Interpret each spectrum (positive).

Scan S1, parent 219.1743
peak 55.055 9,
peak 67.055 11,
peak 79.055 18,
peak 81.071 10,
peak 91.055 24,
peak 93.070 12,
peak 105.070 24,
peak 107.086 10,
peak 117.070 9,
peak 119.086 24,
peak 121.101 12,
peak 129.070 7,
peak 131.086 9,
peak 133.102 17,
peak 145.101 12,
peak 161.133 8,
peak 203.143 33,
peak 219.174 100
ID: Composition C15H23O+; not identified further. Eluted at 7.0 min. Energy setting: 60.
Assigned peaks: 219.174 precursor; 203.143 C14H19O+ (CH4 lost); 161.133 C12H17+ (C3H6O lost); 145.101 C11H13+ (C4H10O lost); 133.102 C10H13+ (C5H10O lost); 131.086 C10H11+ (C5H12O lost); 121.101 C9H13+ (C6H10O lost); 119.086 C9H11+; 117.070 C9H9+; 107.086 C8H11+; 105.070 C8H9+; 93.070 C7H9+; 91.055 C7H7+; 81.071 C6H9+; 79.055 C6H7+; 67.055 C5H7+; 55.055 C4H7+
Chance of each structure for C15H24O2 [M+H-H2O]+: 3,5-Di-tert-butyl-4-hydroxybenzyl alcohol, CC(C)(C)c1cc(CO)cc(C(C)(C)C)c1O 0.30; something else 0.70

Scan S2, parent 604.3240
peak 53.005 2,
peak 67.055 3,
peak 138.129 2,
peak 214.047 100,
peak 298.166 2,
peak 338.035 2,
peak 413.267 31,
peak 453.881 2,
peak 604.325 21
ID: Ion C34H47NNaO7+, likely [M+Na]+ of C34H47NO7; structure open. This scan alone may not settle the call. Eluted at 7.2 min. Energy setting: 60.
Assigned peaks: 604.325 precursor; 214.047 C10H9NNaO3+
Chance of each structure for C34H47NO7 [M+Na]+: CC(CCC(=O)O)C1CCC2C3C(O)CC4CC(OC(=O)CC5C(=O)Nc6ccccc65)CCC4(C)C3CC(O)C12C (in silico) 0.14; something else 0.86

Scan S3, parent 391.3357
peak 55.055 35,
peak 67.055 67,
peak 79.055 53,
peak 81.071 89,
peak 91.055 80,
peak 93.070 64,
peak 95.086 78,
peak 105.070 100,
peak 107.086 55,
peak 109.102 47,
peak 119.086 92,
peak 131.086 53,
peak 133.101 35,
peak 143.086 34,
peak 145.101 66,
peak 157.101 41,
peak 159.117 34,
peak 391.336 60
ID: Ion formula probably C29H43+. Eluted at 7.1 min. Energy setting: 60.
Assigned peaks: 391.336 precursor; 159.117 C12H15+; 157.101 C12H13+; 145.101 C11H13+; 143.086 C11H11+; 133.101 C10H13+; 131.086 C10H11+; 119.086 C9H11+; 109.102 C8H13+; 107.086 C8H11+; 105.070 C8H9+; 95.086 C7H11+; 93.070 C7H9+; 91.055 C7H7+; 81.071 C6H9+; 79.055 C6H7+; 67.055 C5H7+; 55.055 C4H7+

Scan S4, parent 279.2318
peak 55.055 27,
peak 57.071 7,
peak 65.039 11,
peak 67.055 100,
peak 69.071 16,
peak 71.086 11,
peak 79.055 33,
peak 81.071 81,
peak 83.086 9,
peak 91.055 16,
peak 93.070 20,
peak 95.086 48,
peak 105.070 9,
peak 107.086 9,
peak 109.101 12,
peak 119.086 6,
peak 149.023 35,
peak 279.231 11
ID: Tentatively the lipid FA 18:2;O (C18H32O3, [M+H-H2O]+). Eluted at 6.6 min. Energy setting: 60.
Assigned peaks: 279.231 precursor; 119.086 C9H11+; 109.101 C8H13+; 107.086 C8H11+; 105.070 C8H9+; 95.086 C7H11+; 93.070 C7H9+; 91.055 C7H7+; 83.086 C6H11+; 81.071 C6H9+; 79.055 C6H7+; 71.086 C5H11+; 69.071 C5H9+; 67.055 C5H7+; 65.039 C5H5+; 57.071 C4H9+; 55.055 C4H7+

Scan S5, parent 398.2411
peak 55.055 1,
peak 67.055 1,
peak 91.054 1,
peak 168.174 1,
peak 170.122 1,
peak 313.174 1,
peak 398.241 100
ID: [M+Na]+ of C21H33N3O3; best candidate, uncertain: CC(C)(C)C(=O)Nc1cc(NC(=O)C(C)(C)C)cc(NC(=O)C(C)(C)C)c1. This ion alone may not settle the call. Eluted at 6.5 min. Energy setting: 60.
Assigned peaks: 398.241 precursor; 91.054 C7H7+; 67.055 C5H7+; 55.055 C4H7+

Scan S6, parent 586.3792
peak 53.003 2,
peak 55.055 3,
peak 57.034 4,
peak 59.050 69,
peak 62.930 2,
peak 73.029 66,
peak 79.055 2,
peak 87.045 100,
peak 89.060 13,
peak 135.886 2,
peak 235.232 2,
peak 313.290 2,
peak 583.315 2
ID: Ion formula probably C27H56NO12+. This spectrum alone may not be enough to confirm it. Eluted at 7.2 min. Energy setting: 60.
Assigned peaks: 89.060 C4H9O2+; 87.045 C4H7O2+; 73.029 C3H5O2+; 59.050 C3H7O+; 57.034 C3H5O+

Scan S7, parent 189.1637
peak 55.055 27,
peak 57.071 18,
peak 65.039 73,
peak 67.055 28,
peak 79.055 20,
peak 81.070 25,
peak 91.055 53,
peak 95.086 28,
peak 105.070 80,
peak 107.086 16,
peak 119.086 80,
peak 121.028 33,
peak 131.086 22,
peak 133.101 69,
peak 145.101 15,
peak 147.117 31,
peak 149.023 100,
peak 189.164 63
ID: Composition C14H21+; not identified further. Eluted at 7.0 min. Energy setting: 60.
Assigned peaks: 189.164 precursor; 147.117 C11H15+ (C3H6 lost); 145.101 C11H13+ (C3H8 lost); 133.101 C10H13+ (C4H8 lost); 131.086 C10H11+ (C4H10 lost); 119.086 C9H11+ (C5H10 lost); 107.086 C8H11+ (C6H10 lost); 105.070 C8H9+ (C6H12 lost); 95.086 C7H11+ (C7H10 lost); 91.055 C7H7+ (C7H14 lost); 81.070 C6H9+; 79.055 C6H7+; 67.055 C5H7+; 65.039 C5H5+; 57.071 C4H9+; 55.055 C4H7+

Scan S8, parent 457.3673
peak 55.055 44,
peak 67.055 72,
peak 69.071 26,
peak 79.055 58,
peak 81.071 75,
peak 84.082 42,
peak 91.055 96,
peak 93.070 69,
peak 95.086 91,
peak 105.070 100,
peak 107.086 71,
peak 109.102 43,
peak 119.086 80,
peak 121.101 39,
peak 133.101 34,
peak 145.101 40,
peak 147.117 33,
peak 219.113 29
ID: Low-mass fragments fit 147.117 C11H15+, 145.101 C11H13+, 133.101 C10H13+, 121.101 C9H13+, 119.086 C9H11+, 109.102 C8H13+, 107.086 C8H11+, 105.070 C8H9+, 95.086 C7H11+, 93.070 C7H9+, 91.055 C7H7+, 84.082 C5H10N+, 81.071 C6H9+, 79.055 C6H7+, 69.071 C5H9+, 67.055 C5H7+. Possible markers: 91.055 (benzyl or tropylium), 84.082 (lysine or pipecolate immonium). Eluted at 6.5 min. Energy setting: 60.

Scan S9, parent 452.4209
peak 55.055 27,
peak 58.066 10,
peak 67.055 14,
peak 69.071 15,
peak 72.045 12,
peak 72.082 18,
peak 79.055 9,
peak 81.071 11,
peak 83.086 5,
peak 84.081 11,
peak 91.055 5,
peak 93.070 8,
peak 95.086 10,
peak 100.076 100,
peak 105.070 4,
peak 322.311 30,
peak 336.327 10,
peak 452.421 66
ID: Low-mass fragments fit 100.076 C5H10NO+, 95.086 C7H11+, 93.070 C7H9+, 84.081 C5H10N+, 81.071 C6H9+, 79.055 C6H7+, 72.082 C4H10N+, 72.045 C3H6NO+, 69.071 C5H9+, 67.055 C5H7+. Eluted at 6.5 min. Energy setting: 60.

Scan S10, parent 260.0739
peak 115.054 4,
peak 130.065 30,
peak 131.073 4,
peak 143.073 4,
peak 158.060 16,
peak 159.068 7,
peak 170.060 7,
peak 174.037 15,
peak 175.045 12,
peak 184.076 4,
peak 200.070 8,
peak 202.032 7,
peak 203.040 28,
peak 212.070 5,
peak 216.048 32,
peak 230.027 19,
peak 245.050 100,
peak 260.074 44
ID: Ion C14H14NO2S+, likely [M+H]+ of C14H13NO2S; structure open. Eluted at 7.1 min. Energy setting: 60.

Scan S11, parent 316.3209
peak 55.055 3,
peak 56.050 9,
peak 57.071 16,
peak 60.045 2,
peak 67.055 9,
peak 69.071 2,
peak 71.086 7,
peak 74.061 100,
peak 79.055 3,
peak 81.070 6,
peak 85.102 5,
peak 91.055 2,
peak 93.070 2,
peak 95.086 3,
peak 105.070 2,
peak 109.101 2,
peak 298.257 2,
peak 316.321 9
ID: Ion formula probably C19H42NO2+. Eluted at 7.1 min. Energy setting: 60.
Assigned peaks: 316.321 precursor; 85.102 C6H13+; 81.070 C6H9+; 74.061 C3H8NO+; 71.086 C5H11+; 67.055 C5H7+; 57.071 C4H9+; 56.050 C3H6N+

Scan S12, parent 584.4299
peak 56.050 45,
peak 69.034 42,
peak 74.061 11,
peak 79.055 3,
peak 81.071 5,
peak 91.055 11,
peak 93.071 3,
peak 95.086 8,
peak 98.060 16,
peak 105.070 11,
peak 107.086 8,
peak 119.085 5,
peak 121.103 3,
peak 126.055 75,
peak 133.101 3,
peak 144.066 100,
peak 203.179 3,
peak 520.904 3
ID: Low-mass fragments fit 126.055 C6H8NO2+, 119.085 C9H11+, 105.070 C8H9+, 98.060 C5H8NO+, 95.086 C7H11+, 91.055 C7H7+, 81.071 C6H9+, 74.061 C3H8NO+. Eluted at 6.7 min. Energy setting: 60.

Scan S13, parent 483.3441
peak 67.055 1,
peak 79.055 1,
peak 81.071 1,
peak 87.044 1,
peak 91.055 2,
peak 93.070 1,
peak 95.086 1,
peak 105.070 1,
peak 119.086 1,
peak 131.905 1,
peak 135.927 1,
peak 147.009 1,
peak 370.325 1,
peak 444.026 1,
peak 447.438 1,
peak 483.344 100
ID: Ion C29H48NaO4+, likely [M+Na]+ of C29H48O4; structure open. This scan alone may not settle the call. Eluted at 6.8 min. Energy setting: 60.
Assigned peaks: 483.344 precursor; 370.325 C26H42O+•; 119.086 C9H11+; 105.070 C8H9+; 95.086 C7H11+; 93.070 C7H9+; 91.055 C7H7+; 87.044 C4H7O2+; 81.071 C6H9+; 79.055 C6H7+; 67.055 C5H7+
Chance of each structure for C29H48O4 [M+Na]+: Lexacalcitol, C=C1C(=CC=C2CCCC3(C)C2CCC3C(C)OCCCC(O)(CC)CC)CC(O)CC1O 0.32; C=C1C(=CC=C2CCCC3(C)C2CCC3C(C)COCCC(O)(CC)CC)CC(O)CC1O 0.04; C=C(COCC(O)(CCC)CCC)C1CCC2C(=CC=C3CC(O)CC(O)C3)CCCC12C 0.03; C=C(COCCCC(O)(CC)CC)C1CCC2C(=CC=C3CC(O)CC(O)C3)CCCC12C 0.03; something else 0.58

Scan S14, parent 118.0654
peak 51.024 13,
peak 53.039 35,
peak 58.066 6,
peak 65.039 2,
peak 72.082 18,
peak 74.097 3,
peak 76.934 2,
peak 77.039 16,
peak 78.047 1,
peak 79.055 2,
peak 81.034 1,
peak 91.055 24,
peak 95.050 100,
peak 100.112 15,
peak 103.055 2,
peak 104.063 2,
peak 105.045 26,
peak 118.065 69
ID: Ion formula probably C8H8N+. Eluted at 6.9 min. Energy setting: 60.

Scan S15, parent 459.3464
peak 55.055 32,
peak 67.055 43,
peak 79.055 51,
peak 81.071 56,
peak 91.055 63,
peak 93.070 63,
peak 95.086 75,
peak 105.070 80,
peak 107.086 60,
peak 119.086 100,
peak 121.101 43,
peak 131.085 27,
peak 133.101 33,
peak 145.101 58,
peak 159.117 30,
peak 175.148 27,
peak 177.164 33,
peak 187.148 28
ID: Ion C29H47O4+, likely [M+H]+ of C29H46O4; structure open. Eluted at 6.8 min. Energy setting: 60.
Assigned peaks: 187.148 C14H19+; 177.164 C13H21+; 159.117 C12H15+; 145.101 C11H13+; 133.101 C10H13+; 131.085 C10H11+; 121.101 C9H13+; 119.086 C9H11+; 107.086 C8H11+; 105.070 C8H9+; 95.086 C7H11+; 93.070 C7H9+; 91.055 C7H7+; 81.071 C6H9+; 79.055 C6H7+; 67.055 C5H7+; 55.055 C4H7+

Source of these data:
Organism or sample type: Rattus norvegicus
MS platform: Thermo Q Exactive Orbitrap
Time: 2 weeks
Material: feces
Dose: 100 mg/kg body weight
Health: CCl4-induced liver fibrosis
Sample metadata: treatment: 40% CCl4 + corn oil(Two times each week)
Data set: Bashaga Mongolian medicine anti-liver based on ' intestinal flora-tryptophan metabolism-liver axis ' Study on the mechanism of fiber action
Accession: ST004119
